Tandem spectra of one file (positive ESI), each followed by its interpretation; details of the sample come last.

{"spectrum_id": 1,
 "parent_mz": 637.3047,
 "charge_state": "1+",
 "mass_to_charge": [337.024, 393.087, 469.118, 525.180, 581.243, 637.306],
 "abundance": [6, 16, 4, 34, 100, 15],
 "annotation": ["C11H15O8P2+", "C15H23O8P2+", "", "C25H35O8P2+", "C29H43O8P2+ (C4H8 lost)", "C33H51O8P2+ (precursor)"]}
Result: Best ion formula, uncertain: C33H51O8P2+. Another ion of the same compound would help confirm this. Elutes at 476 s.

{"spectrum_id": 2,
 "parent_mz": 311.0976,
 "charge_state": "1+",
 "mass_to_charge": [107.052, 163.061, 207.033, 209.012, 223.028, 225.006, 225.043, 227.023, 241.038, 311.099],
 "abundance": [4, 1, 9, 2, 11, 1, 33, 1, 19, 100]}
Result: Reads as siloxane background ion. Elutes at 493 s.

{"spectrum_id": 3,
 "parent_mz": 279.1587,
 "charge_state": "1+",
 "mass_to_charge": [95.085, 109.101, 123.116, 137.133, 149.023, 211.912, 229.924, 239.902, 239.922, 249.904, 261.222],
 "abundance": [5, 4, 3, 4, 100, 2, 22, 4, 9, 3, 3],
 "annotation": ["C7H11+", "", "", "", "C8H5O3+", "", "", "", "", "", ""]}
Result: Ion C16H23O4+, likely [M+H]+ of C16H22O4; structure open. Class: Benzene and substituted derivatives. A better scan would help confirm this. Elutes at 482 s.
Possible structures for C16H22O4 [M+H]+ (probability): Dibutyl phthalate, CCCCOC(=O)c1ccccc1C(=O)OCCCC: 0.30; Diisobutyl phthalate, CC(C)COC(=O)c1ccccc1C(=O)OCC(C)C: 0.07; MEHP, CCCCC(CC)COC(=O)c1ccccc1C(=O)O: 0.04; Octyl hydrogen phthalate, CCCCCCCCOC(=O)c1ccccc1C(=O)O: 0.04; something else: 0.55

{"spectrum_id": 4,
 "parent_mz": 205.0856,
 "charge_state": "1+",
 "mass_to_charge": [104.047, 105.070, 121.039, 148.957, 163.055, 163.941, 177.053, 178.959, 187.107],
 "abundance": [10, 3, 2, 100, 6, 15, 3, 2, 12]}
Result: Best ion formula, uncertain: C12H13O3+. A better scan would help confirm this. Some main peaks are unassigned, so the spectrum may be mixed. Elutes at 506 s.

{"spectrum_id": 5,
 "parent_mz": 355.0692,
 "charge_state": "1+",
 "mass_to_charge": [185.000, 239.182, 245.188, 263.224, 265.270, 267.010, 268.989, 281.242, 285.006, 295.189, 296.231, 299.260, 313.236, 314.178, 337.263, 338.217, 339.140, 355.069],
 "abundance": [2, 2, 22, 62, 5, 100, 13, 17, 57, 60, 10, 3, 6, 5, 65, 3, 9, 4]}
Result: Reads as siloxane background ion. A better scan would help confirm this. Elutes at 515 s.

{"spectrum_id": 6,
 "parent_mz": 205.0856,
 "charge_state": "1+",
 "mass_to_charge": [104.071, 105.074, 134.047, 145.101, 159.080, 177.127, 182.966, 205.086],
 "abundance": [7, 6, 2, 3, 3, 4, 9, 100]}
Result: Best ion formula, uncertain: C12H13O3+. A better scan would help confirm this. Elutes at 505 s.

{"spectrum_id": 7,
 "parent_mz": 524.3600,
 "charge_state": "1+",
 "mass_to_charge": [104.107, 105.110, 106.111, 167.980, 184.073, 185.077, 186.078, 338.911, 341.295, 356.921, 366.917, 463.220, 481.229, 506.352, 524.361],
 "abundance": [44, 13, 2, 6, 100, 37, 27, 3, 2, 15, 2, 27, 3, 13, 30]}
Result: Best ion formula, uncertain: C26H53NO7P+. The selected precursor is its M+2 isotope peak. Elutes at 484 s.

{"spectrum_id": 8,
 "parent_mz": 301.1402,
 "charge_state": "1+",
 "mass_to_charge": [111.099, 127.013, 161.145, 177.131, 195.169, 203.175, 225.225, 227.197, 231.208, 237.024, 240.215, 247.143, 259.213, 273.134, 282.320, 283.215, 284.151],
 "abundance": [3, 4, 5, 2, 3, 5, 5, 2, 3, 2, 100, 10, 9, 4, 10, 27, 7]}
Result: The ion is C16H22NaO4+. Another ion of the same compound would help confirm this. Some main peaks are unassigned, so the spectrum may be mixed. Elutes at 505 s.

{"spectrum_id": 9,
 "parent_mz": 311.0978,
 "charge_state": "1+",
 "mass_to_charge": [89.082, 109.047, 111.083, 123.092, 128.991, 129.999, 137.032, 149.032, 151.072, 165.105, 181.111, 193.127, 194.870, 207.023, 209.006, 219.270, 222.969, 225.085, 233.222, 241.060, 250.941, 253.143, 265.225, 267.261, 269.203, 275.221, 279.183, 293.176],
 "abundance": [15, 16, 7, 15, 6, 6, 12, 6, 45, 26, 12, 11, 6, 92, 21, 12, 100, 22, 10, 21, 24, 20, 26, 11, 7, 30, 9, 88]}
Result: Reads as siloxane background ion. A better scan would help confirm this. Elutes at 503 s.

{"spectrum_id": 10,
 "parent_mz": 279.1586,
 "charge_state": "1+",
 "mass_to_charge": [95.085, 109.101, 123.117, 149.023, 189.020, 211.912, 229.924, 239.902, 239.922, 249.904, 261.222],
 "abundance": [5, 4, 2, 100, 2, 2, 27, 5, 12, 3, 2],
 "annotation": ["C7H11+", "", "", "C8H5O3+", "", "", "", "", "", "", ""]}
Result: [M+H]+ of C16H22O4; a weak lead is Dibutyl phthalate, CCCCOC(=O)c1ccccc1C(=O)OCCCC or something close to it. Elutes at 490 s.
Possible structures for C16H22O4 [M+H]+ (probability): Dibutyl phthalate, CCCCOC(=O)c1ccccc1C(=O)OCCCC: 0.69; something else: 0.31

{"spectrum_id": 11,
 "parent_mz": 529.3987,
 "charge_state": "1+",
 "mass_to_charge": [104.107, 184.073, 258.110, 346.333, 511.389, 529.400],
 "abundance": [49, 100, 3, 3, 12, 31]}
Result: Precursor loses H2O to 511.389. Tentative formulas, best first: C32H53N2O4+ (93% of fragment height); C25H58N2O7P+ (100% of fragment height). If right, neutral C32H52N2O4, [M+H]+. If C32H53N2O4+: fragment formulas: 511.389 C32H51N2O3+, 104.107 C5H14NO+. Elutes at 472 s.

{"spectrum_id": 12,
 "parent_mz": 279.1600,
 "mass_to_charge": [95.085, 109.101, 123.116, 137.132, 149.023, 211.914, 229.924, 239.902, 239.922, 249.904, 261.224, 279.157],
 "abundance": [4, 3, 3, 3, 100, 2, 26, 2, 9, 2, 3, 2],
 "annotation": ["", "", "", "", "C8H5O3+", "", "", "", "", "", "", "C16H23O4+ (precursor)"]}
Result: Ion C16H23O4+, likely [M+H]+ of C16H22O4; structure open. Class: Benzene and substituted derivatives. A better scan would help confirm this. Elutes at 502 s.
Possible structures for C16H22O4 [M+H]+ (probability): Dibutyl phthalate, CCCCOC(=O)c1ccccc1C(=O)OCCCC: 0.36; Octyl hydrogen phthalate, CCCCCCCCOC(=O)c1ccccc1C(=O)O: 0.06; Diisobutyl phthalate, CC(C)COC(=O)c1ccccc1C(=O)OCC(C)C: 0.04; something else: 0.54

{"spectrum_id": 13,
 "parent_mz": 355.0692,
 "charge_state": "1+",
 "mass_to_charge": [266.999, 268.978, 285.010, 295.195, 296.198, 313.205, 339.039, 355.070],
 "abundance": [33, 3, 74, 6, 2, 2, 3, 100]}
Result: Reads as siloxane background ion. Elutes at 515 s.

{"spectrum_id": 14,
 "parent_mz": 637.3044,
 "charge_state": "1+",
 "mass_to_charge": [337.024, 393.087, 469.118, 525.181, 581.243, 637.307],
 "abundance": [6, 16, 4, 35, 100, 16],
 "annotation": ["C11H15O8P2+", "C15H23O8P2+", "", "C25H35O8P2+", "C29H43O8P2+ (C4H8 lost)", "C33H51O8P2+ (precursor)"]}
Result: Best ion formula, uncertain: C33H51O8P2+. Another ion of the same compound would help confirm this. Elutes at 487 s.

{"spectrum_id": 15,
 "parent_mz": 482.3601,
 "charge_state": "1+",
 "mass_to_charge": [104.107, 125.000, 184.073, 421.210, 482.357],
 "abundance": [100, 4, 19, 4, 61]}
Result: Tentative formulas, best first: C24H53NO6P+ (84% of fragment height). If right, neutral C24H52NO6P, [M+H]+. If C24H53NO6P+: peaks explained: 184.073 C5H15NO4P+, 104.107 C5H14NO+. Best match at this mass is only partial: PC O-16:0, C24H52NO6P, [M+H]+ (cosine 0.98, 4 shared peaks). Elutes at 503 s.

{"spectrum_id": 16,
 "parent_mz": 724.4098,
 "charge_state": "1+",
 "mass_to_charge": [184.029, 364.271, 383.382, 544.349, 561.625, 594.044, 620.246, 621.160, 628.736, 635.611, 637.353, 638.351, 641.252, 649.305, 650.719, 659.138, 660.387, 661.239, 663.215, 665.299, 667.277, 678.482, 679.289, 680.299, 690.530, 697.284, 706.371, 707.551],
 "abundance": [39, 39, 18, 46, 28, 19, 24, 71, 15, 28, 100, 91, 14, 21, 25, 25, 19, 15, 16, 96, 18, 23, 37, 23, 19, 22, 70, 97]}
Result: Precursor loses C6H12O6 to 544.349. Elutes at 473 s.

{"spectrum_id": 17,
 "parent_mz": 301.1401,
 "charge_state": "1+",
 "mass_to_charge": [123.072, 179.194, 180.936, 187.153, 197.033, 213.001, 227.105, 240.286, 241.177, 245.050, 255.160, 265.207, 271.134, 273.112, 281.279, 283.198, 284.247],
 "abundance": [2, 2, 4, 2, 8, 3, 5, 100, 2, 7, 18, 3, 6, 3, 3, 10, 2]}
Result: The ion is C16H22NaO4+. Another ion of the same compound would help confirm this. Some main peaks are unassigned, so the spectrum may be mixed. Elutes at 515 s.

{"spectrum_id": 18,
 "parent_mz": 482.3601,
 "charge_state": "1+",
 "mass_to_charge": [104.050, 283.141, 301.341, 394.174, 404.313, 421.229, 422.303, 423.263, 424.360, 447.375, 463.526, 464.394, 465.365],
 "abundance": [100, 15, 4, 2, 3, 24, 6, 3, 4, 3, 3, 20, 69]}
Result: The ion is C24H53NO6P+. A better scan would help confirm this. Some main peaks are unassigned, so the spectrum may be mixed. Elutes at 503 s.

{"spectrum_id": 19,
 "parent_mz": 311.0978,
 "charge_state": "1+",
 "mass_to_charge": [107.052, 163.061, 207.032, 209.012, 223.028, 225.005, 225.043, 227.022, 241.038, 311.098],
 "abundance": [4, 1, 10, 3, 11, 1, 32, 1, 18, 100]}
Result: Reads as siloxane background ion. Elutes at 502 s.

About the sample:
Instrument: LTQ Velos ETD
Study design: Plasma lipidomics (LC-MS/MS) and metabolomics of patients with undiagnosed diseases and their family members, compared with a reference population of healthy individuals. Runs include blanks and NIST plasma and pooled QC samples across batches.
Run type: pooled QC
Method: LC-MS/MS lipidomics, positive mode
Data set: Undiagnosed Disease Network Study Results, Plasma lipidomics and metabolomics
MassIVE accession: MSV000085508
